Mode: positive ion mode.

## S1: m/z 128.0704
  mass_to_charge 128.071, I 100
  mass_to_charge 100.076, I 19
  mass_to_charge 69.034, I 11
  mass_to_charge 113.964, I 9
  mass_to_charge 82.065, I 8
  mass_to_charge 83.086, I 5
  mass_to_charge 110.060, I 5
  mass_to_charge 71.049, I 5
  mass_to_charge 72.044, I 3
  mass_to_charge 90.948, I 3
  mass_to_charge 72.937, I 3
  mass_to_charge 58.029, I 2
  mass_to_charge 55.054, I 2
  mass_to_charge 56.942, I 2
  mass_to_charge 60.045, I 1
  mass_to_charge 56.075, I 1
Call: Neutral losses: H2O to 110.060, CO to 100.076, CH2O2 to 82.065. C6H10NO2+; most likely C6H9NO2 as [M+H]+. No structure assigned. tR 167 s.

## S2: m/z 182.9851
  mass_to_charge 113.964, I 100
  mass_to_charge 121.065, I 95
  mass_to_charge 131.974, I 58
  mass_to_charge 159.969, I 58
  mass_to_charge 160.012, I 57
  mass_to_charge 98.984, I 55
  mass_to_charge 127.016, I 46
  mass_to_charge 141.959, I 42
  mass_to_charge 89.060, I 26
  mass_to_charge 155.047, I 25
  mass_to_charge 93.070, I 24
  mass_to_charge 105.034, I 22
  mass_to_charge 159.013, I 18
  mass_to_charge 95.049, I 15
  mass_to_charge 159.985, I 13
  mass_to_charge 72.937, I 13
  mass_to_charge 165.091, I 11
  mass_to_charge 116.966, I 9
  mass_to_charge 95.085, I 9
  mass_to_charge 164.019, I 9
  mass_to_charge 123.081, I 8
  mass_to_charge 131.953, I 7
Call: Likely iron adduct ion: FeC5H7N2O2+. tR 161 s.

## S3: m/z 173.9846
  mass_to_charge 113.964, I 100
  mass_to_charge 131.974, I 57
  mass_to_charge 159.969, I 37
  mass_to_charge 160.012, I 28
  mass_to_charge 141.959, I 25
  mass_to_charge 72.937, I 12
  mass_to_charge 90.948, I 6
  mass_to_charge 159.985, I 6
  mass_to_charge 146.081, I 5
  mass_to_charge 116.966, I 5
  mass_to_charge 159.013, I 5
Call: Reads as inorganic or metal-containing ion. tR 159 s.

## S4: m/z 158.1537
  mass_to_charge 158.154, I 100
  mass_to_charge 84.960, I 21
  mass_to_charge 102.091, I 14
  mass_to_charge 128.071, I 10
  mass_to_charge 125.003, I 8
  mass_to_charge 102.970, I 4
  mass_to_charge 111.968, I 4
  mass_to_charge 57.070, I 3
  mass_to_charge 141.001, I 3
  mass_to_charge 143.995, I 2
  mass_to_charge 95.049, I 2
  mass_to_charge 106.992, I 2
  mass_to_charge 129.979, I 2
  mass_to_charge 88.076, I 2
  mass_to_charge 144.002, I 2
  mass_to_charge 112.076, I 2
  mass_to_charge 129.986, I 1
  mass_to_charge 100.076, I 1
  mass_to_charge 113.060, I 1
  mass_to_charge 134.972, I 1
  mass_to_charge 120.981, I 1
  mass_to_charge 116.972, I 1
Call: Neutral losses: C4H8 to 102.091. Tentative composition C9H20NO+. This scan alone may not settle the call. tR 153 s.

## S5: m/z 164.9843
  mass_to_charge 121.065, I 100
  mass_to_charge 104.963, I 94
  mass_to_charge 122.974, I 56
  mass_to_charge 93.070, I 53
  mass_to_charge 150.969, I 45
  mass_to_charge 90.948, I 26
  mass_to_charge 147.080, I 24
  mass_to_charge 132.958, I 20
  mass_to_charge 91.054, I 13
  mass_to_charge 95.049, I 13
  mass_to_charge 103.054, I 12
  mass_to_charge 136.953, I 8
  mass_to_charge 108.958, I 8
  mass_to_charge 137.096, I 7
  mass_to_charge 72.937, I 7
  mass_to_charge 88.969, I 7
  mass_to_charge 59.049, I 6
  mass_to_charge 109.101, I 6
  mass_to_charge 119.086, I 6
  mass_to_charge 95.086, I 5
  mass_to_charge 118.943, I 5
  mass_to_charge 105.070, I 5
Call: Likely iron adduct ion: FeC3H9O4+. tR 163 s.

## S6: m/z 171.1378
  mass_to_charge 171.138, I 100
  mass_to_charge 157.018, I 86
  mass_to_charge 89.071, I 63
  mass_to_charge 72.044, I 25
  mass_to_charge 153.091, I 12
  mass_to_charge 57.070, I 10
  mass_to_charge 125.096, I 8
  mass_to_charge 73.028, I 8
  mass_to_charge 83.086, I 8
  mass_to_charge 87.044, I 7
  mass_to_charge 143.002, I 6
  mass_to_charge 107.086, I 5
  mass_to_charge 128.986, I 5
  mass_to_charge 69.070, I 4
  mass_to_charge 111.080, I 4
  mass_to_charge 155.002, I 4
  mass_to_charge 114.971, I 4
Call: C10H19O2+; most likely C10H18O2 as [M+H]+. No structure assigned. tR 168 s.

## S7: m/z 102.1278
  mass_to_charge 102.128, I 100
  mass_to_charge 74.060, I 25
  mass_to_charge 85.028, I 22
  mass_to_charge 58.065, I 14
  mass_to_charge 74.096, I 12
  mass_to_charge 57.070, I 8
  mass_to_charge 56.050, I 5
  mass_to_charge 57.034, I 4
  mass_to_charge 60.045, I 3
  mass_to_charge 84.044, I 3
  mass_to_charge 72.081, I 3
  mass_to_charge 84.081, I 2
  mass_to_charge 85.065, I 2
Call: Neutral losses: C2H4 to 74.096, C2H7N to 57.070. The ion is C6H16N+. tR 165 s.

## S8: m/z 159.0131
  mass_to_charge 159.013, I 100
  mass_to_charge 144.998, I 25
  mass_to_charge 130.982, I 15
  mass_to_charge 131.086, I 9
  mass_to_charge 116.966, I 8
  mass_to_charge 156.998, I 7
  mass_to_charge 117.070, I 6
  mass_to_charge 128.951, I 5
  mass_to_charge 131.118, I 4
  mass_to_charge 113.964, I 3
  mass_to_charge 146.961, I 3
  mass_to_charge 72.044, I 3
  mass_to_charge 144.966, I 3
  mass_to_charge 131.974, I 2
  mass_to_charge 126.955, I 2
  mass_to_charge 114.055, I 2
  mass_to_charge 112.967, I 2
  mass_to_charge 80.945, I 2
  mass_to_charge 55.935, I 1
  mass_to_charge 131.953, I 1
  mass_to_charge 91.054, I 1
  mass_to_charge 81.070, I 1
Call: Neutral losses: C2H4 to 130.982, C3H6 to 116.966. No confident formula. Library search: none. tR 156 s.

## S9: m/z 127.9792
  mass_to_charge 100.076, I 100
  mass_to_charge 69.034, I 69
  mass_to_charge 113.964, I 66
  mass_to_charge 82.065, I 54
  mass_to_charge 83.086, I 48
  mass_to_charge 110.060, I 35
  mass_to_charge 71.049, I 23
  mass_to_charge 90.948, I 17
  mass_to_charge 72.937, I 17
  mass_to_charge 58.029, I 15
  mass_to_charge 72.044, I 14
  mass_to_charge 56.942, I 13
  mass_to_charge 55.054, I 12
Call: Likely iron adduct ion: FeC3H6NO+. This scan alone may not settle the call. tR 160 s.

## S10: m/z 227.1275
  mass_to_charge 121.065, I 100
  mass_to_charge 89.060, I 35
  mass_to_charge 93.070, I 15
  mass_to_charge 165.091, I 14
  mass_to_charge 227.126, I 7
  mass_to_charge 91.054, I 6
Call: Fragments: 121.065 C8H9O+, 93.070 C7H9+, 89.060 C4H9O2+. C12H19O4+; most likely C12H18O4 as [M+H]+. No structure assigned. tR 163 s.
Ranked candidates for C12H18O4 [M+H]+: 2-[2-(2-phenoxyethoxy)ethoxy]ethanol, OCCOCCOCCOc1ccccc1 (0.43); other (0.57)

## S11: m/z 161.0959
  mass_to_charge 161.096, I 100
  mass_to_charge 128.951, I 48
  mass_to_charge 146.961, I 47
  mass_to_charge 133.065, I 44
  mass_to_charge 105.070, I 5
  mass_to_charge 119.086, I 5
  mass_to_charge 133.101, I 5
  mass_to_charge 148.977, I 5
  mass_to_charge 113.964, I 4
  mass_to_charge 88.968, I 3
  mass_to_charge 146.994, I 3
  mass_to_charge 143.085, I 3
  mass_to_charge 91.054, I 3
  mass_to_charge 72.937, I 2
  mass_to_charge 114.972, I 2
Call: Neutral losses: C2H4 to 133.065. Peaks explained: 133.101 C10H13+, 133.065 C9H9O+, 119.086 C9H11+, 105.070 C8H9+. Tentative composition C11H13O+. tR 155 s.

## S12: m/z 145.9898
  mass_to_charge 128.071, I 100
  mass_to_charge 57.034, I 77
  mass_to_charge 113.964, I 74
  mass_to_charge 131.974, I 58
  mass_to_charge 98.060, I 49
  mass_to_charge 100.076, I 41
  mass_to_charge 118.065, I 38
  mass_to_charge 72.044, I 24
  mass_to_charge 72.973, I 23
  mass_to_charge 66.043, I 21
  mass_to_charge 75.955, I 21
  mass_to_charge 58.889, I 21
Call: Neutral losses: CH4O to 113.964. No confident formula. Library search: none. tR 158 s.

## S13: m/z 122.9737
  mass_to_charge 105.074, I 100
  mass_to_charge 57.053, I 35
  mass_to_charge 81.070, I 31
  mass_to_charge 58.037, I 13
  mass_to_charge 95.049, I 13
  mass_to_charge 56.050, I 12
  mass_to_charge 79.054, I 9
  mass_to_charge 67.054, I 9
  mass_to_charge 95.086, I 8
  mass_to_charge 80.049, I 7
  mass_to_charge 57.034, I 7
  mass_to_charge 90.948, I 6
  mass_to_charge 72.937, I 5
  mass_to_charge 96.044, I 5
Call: No confident formula. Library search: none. tR 165 s.

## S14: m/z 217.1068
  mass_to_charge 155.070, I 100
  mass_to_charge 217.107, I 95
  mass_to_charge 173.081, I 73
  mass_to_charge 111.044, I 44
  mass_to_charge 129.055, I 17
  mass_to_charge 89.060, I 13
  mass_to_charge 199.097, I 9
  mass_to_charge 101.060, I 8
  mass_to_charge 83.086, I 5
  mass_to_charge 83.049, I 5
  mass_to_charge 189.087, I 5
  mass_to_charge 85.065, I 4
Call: Main product ions: 199.097 C10H15O4+, 173.081 C8H13O4+, 155.070 C8H11O3+, 129.055 C6H9O3+, 111.044 C6H7O2+, 89.060 C4H9O2+. Tentatively Lactone G (AA-DEG), O=C1CCCCC(=O)OCCOCCO1 or a related isomer (C10H16O5, [M+H]+). tR 154 s.
Ranked candidates for C10H16O5 [M+H]+: Lactone G (AA-DEG), O=C1CCCCC(=O)OCCOCCO1 (0.47); other (0.53)

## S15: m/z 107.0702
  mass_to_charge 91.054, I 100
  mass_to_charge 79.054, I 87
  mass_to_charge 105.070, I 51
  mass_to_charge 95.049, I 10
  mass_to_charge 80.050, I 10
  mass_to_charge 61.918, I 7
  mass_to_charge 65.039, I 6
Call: The ion is C4H11O3+. This scan alone may not settle the call. tR 156 s.

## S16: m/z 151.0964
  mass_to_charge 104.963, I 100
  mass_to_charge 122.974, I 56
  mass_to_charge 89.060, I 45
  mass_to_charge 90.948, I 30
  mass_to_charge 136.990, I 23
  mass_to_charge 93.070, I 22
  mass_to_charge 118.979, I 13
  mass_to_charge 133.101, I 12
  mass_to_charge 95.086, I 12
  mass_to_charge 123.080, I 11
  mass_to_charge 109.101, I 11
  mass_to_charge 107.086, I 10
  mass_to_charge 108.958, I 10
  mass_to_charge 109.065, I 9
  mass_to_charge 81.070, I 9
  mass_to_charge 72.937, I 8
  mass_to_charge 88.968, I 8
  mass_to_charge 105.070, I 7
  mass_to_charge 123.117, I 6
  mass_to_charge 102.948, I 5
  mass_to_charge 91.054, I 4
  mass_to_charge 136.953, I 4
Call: C6H15O4+; most likely C6H14O4 as [M+H]+. No structure assigned. Some main peaks are unassigned, so the spectrum may be mixed. tR 162 s.

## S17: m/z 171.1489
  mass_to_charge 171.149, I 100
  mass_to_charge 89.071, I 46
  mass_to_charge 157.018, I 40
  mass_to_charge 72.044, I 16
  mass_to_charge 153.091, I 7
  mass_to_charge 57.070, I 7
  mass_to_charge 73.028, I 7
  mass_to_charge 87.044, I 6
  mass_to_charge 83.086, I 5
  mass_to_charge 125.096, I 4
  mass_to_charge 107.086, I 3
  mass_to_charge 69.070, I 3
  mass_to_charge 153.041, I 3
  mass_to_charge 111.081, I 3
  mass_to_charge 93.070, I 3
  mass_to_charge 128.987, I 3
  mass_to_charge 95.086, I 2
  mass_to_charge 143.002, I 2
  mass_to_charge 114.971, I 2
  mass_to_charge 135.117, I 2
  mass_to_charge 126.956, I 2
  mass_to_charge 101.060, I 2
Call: Assigned ions: 89.071 C3H9N2O+, 72.044 C3H6NO+. Tentatively 3-Cyclohexyl-1,1-dimethylurea, CN(C)C(=O)NC1CCCCC1 or a related isomer (C9H18N2O, [M+H]+). tR 160 s.
Ranked candidates for C9H18N2O [M+H]+: 3-Cyclohexyl-1,1-dimethylurea, CN(C)C(=O)NC1CCCCC1 (0.29); other (0.71)

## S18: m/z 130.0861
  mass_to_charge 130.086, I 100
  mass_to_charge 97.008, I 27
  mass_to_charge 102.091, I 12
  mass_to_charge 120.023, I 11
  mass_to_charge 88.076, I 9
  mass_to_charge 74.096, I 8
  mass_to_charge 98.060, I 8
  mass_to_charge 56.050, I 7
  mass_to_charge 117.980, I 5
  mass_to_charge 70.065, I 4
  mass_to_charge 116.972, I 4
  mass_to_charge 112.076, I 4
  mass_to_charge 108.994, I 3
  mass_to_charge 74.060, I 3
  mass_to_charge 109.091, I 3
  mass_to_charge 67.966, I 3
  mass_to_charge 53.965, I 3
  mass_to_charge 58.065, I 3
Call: Neutral losses: CO to 102.091, CH4O to 98.060, C2H2O to 88.076, C2H4O2 to 70.065. The ion is C6H12NO2+. tR 156 s.

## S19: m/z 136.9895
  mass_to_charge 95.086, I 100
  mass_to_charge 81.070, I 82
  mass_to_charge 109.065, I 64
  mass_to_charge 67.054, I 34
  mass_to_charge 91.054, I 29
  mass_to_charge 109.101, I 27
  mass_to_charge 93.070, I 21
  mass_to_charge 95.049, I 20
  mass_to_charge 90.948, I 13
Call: Likely iron adduct ion: FeC2H9O3+. This scan alone may not settle the call. tR 160 s.

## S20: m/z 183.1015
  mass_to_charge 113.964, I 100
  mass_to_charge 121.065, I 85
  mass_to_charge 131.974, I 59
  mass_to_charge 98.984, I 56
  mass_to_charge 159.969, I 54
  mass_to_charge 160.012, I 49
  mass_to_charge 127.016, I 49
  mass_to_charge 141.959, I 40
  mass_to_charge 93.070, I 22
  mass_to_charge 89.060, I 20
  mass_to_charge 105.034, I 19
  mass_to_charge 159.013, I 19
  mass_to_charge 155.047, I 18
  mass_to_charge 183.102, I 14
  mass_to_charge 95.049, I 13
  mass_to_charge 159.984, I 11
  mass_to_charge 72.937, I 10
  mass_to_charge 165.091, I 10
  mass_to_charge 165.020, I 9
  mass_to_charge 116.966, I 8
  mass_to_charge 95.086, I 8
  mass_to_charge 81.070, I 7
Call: C10H15O3+; most likely C10H14O3 as [M+H]+. No structure assigned. Some main peaks are unassigned, so the spectrum may be mixed. tR 161 s.

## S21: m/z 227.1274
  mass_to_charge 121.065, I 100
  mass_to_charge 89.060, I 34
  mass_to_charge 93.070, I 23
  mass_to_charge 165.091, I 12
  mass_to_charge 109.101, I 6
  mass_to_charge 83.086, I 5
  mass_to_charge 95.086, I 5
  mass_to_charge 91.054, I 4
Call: C12H19O4+; most likely C12H18O4 as [M+H]+. No structure assigned. tR 152 s.
Ranked candidates for C12H18O4 [M+H]+: 2-[2-(2-phenoxyethoxy)ethoxy]ethanol, OCCOCCOCCOc1ccccc1 (0.43); other (0.57)

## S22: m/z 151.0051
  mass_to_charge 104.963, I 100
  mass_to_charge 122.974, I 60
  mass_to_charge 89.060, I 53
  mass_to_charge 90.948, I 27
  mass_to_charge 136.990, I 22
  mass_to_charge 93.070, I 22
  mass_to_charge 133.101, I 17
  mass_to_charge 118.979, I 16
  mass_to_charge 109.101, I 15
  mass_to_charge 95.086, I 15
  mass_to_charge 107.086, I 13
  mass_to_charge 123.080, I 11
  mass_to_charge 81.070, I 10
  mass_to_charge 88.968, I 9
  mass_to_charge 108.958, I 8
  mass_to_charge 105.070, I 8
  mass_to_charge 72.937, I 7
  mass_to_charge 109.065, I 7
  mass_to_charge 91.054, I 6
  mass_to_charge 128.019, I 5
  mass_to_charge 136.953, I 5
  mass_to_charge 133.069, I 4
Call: Reads as inorganic or metal-containing ion. tR 161 s.

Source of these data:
Instrument: Q Exactive HF
Study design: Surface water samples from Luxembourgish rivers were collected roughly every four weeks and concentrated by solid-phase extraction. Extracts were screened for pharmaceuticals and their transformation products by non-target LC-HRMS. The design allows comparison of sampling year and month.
Sample: method: LC-HRMS Q Exactive HF, positive mode; material: river surface water; extract: solid-phase extraction (HLB disk), acetonitrile/water 10:90; setting: river, Luxembourg monitoring
Project: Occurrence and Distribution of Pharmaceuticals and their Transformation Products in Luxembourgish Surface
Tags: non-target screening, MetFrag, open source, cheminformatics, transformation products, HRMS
